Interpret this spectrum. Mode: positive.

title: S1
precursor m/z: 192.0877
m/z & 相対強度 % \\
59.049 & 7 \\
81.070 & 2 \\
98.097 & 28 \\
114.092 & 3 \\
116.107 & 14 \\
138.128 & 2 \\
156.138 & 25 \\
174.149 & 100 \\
By mass alone: 116.107 C6H14NO+, 59.049 C3H7O+. Formula: undetermined. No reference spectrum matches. RT = 1.1 min

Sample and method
Source given for the study: Cyanobacteria
MS platform: Q Exactive
Study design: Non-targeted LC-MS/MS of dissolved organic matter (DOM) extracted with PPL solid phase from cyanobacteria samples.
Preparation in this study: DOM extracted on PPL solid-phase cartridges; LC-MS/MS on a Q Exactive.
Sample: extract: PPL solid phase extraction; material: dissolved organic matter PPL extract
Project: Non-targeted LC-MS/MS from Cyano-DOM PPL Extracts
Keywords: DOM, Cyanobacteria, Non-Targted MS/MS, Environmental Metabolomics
